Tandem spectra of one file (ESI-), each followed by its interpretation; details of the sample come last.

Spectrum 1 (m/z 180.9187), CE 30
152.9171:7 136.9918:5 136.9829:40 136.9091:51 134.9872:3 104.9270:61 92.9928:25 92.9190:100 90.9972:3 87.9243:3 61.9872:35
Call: Likely inorganic or metal-containing ion. Confidence 0.80. The spectrum may be mixed. RT = 278 s

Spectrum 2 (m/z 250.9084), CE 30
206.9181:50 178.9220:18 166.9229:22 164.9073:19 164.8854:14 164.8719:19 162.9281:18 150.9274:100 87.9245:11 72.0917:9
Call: Likely inorganic or metal-containing ion. Confidence 0.80. RT = 278 s

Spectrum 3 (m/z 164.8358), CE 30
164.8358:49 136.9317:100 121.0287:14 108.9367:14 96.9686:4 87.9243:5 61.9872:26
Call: Likely inorganic or metal-containing ion. Confidence 0.80. The spectrum may be mixed. RT = 278 s

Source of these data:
Sample origin: Homo sapiens
Acquired on: Thermo Q Exactive Orbitrap
Run details: time: 24 h; strain: T24 bladder cancer cell line; method: negative mode, reversed phase; material: cultured cells; chromatography: Reversed phase; Acquity UPLC HSS T3 (150 x 2.1mm,1.8um); sample source: T24 cells
Dataset: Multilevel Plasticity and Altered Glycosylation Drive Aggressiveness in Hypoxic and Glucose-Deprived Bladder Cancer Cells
